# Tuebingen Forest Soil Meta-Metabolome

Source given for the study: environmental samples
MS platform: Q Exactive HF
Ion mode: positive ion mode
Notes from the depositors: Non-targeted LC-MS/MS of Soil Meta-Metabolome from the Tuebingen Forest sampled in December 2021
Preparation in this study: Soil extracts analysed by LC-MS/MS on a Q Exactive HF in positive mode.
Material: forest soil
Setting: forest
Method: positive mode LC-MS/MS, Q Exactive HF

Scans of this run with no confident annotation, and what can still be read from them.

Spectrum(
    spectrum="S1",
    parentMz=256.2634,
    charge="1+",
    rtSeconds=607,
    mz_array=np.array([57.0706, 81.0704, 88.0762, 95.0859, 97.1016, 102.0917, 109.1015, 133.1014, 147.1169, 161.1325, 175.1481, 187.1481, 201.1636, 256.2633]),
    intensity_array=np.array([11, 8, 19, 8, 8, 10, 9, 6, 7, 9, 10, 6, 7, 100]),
    assignment=["C4H9+", "C6H9+", "C4H10NO+", "C7H11+", "C7H13+", "C5H12NO+", "C8H13+", "", "", "", "", "", "", "C16H34NO+ (precursor)"]
)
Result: C16H34NO+; most likely C16H33NO as [M+H]+. No structure assigned. Estimated probability 0.77.

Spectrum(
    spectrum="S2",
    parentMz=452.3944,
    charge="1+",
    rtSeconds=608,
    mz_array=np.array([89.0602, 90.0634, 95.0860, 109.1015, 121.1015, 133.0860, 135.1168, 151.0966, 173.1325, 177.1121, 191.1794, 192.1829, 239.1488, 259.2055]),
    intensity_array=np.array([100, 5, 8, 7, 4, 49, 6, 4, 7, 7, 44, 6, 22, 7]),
    assignment=["", "", "C7H11+", "C8H13+", "", "", "C10H15+", "C6H15O4+", "C13H17+", "", "C14H23+", "", "C10H23O6+", ""]
)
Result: C24H54NO6+; most likely C24H50O6 as [M+NH4]+. No structure assigned. Likely class: Organooxygen compounds. Estimated probability 0.89.
Candidates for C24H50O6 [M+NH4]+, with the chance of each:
  CCCCCCCCCCCCCCOCCOCCOCCOCCOCCO, p=54%
  none of these, p=46%

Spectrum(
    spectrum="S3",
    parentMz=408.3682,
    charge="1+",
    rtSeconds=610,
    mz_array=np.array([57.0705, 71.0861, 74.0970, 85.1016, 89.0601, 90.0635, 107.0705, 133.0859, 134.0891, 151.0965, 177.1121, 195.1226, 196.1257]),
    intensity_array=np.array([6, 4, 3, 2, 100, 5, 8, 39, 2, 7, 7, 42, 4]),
    assignment=["C4H9+", "C5H11+", "", "", "", "", "C4H11O3+", "", "", "C6H15O4+", "", "C8H19O5+", ""]
)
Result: Tentatively 2-[2-[2-(2-tetradecoxyethoxy)ethoxy]ethoxy]ethanol, CCCCCCCCCCCCCCOCCOCCOCCOCCO or a related isomer (C22H46O5, [M+NH4]+). Likely class: Organooxygen compounds. Estimated probability 0.64.
Candidates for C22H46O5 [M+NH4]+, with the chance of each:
  2-[2-[2-(2-tetradecoxyethoxy)ethoxy]ethoxy]ethanol, CCCCCCCCCCCCCCOCCOCCOCCOCCO, p=64%
  none of these, p=36%

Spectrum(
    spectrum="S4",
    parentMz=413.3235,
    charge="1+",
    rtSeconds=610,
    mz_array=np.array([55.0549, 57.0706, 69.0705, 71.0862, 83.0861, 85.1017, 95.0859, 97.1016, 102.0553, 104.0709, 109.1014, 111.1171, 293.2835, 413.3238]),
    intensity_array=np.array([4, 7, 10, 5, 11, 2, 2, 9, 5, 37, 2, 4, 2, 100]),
    assignment=["C4H7+", "C4H9+", "C5H9+", "C5H11+", "C6H11+", "C6H13+", "C7H11+", "C7H13+", "", "", "C8H13+", "C8H15+", "C20H37O+", "C22H46NaO5+ (precursor)"]
)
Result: The ion is C22H46NaO5+. Likely class: Organooxygen compounds. This ion alone may not settle the call. Estimated probability 0.96.

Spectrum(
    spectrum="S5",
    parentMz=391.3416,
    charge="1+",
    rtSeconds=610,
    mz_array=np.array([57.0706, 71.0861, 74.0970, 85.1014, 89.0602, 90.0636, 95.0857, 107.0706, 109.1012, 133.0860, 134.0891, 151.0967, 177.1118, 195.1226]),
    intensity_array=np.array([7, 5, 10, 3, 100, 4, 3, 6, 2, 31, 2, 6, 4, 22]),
    assignment=["C4H9+", "C5H11+", "", "", "", "", "", "C4H11O3+", "", "", "", "C6H15O4+", "", "C8H19O5+"]
)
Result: Likely 2-[2-[2-(2-tetradecoxyethoxy)ethoxy]ethoxy]ethanol, CCCCCCCCCCCCCCOCCOCCOCCOCCO or a close isomer (C22H46O5, [M+H]+). Likely class: Organooxygen compounds. Estimated probability 0.70.
Candidates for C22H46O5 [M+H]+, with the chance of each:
  2-[2-[2-(2-tetradecoxyethoxy)ethoxy]ethoxy]ethanol, CCCCCCCCCCCCCCOCCOCCOCCOCCO, p=70%
  none of these, p=30%

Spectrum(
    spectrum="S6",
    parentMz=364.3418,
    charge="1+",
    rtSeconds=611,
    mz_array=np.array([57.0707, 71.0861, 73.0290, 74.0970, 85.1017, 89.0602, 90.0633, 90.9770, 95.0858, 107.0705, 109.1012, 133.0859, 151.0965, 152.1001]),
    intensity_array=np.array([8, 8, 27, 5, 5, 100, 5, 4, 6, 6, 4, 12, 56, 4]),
    assignment=["C4H9+", "C5H11+", "C3H5O2+", "", "C6H13+", "", "", "", "C7H11+", "C4H11O3+", "C8H13+", "", "C6H15O4+", ""]
)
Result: C20H46NO4+; most likely C20H42O4 as [M+NH4]+. No structure assigned. Likely class: Organooxygen compounds. Estimated probability 0.77.
Candidates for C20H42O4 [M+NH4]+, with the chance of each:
  2-[2-(2-tetradecoxyethoxy)ethoxy]ethanol, CCCCCCCCCCCCCCOCCOCCOCCO, p=51%
  2-[2-(2-tetradecan-2-yloxyethoxy)ethoxy]ethanol, CCCCCCCCCCCCC(C)OCCOCCOCCO, p=5%
  none of these, p=44%

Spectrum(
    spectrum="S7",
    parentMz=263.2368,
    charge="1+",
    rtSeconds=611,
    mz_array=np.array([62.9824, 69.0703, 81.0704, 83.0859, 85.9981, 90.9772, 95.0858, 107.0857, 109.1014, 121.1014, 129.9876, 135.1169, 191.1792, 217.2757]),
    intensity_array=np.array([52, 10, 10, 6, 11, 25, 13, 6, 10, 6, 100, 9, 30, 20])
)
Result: Ion formula probably C18H31O+. This ion alone may not settle the call. Some main peaks are unassigned, so the spectrum may be mixed.

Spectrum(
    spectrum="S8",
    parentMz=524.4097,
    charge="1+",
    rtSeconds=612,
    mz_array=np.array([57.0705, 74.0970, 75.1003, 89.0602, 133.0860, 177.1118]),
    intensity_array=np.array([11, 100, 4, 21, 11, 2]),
    assignment=["C4H9+", "", "", "", "", ""]
)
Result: Ion formula probably C34H54NO3+. Estimated probability 0.86.
